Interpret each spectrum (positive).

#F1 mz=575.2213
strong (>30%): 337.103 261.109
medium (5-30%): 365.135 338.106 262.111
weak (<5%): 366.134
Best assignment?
Fragment formulas: 337.103 C18H18NaO5+, 261.109 C13H18NaO4+. Ion formula probably C31H36NaO9+. Estimated probability 0.60. Eluted at 5.0 min.

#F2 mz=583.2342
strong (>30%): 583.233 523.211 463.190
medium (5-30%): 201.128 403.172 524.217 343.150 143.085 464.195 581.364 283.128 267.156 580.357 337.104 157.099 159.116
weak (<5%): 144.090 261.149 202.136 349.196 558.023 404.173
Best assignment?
Mass differences fit C2H4O2 to 523.211, C6H12O6 to 403.172. Peaks explained: 523.211 C24H36NaO11+, 463.190 C22H32NaO9+, 403.172 C20H28NaO7+, 343.150 C18H24NaO5+, 283.128 C16H20NaO3+, 201.128 C14H17O+. Ion formula probably C26H40NaO13+. Estimated probability 0.58. Eluted at 5.0 min.

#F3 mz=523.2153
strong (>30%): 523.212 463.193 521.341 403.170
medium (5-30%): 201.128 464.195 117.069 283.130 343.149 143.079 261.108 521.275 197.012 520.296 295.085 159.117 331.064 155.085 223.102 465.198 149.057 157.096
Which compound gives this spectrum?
Mass differences fit C2H4O2 to 463.193, C6H12O6 to 343.149. Main product ions: 403.170 C20H28NaO7+, 343.149 C18H24NaO5+, 201.128 C14H17O+. Ion C24H36NaO11+, likely [M+Na]+ of C24H36O11; structure open. Estimated probability 0.88. Eluted at 5.0 min.

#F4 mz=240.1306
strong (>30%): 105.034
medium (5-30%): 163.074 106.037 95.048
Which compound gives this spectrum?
Ion C13H19O4+, likely [M+H]+ of C13H18O4; structure open. What was isolated is the M+1 isotope of that ion. Estimated probability 0.93. Eluted at 5.1 min.

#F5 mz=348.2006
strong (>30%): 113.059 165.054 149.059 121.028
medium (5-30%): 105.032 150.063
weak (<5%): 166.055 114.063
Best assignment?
Likely Tetraethylene glycol dimethacrylate, C=C(C)C(=O)OCCOCCOCCOCCOC(=O)C(=C)C (C16H26O7, [M+NH4]+). Estimated probability 0.76. Eluted at 5.2 min.
Structure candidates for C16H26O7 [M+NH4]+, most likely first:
  76% Tetraethylene glycol dimethacrylate, C=C(C)C(=O)OCCOCCOCCOCCOC(=O)C(=C)C
  24% not listed

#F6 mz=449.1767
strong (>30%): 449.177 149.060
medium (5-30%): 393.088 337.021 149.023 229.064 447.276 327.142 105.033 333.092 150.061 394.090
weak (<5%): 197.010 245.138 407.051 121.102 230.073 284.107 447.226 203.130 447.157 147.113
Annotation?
Ion formula probably C21H30NaO9+. A better scan would help confirm this. Estimated probability 0.85. Eluted at 5.2 min.

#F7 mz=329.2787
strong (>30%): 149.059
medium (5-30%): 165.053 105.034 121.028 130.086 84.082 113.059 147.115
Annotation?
Assigned ions: 149.059 C9H9O2+, 121.028 C7H5O2+, 105.034 C7H5O+. Ion C18H37N2O3+, likely [M+H]+ of C18H36N2O3; structure open. Likely class: Carboxylic acids and derivatives. Estimated probability 0.72. Eluted at 5.2 min.
Structure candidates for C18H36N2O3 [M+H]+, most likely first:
  9% Lauroyl Lysine, CCCCCCCCCCCC(=O)NCCCCC(N)C(=O)O
  7% Lys-C12:0, CCCCCCCCCCCC(=O)NC(CCCCN)C(=O)O
  84% not listed

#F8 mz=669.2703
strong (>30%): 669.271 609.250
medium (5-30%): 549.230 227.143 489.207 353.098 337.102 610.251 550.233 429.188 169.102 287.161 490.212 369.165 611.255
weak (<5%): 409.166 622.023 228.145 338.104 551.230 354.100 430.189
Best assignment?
Mass differences fit C2H4O2 to 609.250, C6H12O6 to 489.207. Assigned ions: 489.207 C24H34NaO9+, 429.188 C22H30NaO7+. Ion formula probably C30H46NaO15+. Estimated probability 0.69. Eluted at 5.3 min.

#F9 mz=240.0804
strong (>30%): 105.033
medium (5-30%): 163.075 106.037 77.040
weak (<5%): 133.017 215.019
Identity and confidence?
Candidate ion formulas, none certain: C12H15ClNO2+ (78% of fragment height). Eluted at 5.4 min.

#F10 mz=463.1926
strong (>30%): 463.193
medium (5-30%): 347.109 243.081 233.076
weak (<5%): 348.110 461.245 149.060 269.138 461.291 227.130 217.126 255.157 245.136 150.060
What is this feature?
Ion formula probably C22H32NaO9+. Estimated probability 0.80. Eluted at 5.4 min.

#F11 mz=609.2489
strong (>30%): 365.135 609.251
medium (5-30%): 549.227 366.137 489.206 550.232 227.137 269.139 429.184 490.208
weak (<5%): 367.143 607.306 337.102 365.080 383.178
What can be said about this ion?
Mass differences fit C2H4O2 to 549.227. Ion formula C28H42NaO13+; adduct and structure open. A better scan would help confirm this. Some main peaks are unassigned, so the spectrum may be mixed. Eluted at 5.4 min.

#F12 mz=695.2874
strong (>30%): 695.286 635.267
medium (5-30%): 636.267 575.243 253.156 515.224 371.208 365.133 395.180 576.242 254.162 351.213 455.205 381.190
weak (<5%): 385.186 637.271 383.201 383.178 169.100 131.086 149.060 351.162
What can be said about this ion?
Mass differences fit C2H4O2 to 635.267, C6H12O6 to 515.224. Ion formula probably C32H48NaO15+. Estimated probability 0.58. Eluted at 5.5 min.

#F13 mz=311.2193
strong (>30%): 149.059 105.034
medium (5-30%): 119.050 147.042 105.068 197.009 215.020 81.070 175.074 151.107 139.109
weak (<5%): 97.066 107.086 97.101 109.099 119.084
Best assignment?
Ion formula C18H31O4+; adduct and structure open. A better scan would help confirm this. Estimated probability 0.92. Eluted at 5.5 min.

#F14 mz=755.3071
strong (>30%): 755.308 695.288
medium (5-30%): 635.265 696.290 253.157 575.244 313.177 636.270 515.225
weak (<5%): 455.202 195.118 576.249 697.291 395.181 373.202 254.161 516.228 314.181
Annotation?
Mass differences fit C2H4O2 to 695.288, C6H12O6 to 575.244. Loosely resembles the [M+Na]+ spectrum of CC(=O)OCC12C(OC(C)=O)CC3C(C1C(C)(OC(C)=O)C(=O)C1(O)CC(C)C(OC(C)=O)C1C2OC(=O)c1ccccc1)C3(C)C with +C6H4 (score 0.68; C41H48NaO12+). Eluted at 5.5 min.

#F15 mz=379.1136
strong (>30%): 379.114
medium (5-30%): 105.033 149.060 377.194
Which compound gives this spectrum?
Ion formula probably C20H20NaO6+. A better scan would help confirm this. Estimated probability 0.72. Eluted at 5.6 min.

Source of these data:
Organism: Homo sapiens
Instrument: maXis
Preparation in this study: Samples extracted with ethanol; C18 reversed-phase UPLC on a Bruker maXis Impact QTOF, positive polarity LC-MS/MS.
Clinical group: healthy late preterm infant
Method: C18 RP-UPLC maXis Impact positive mode
Material: skin swab
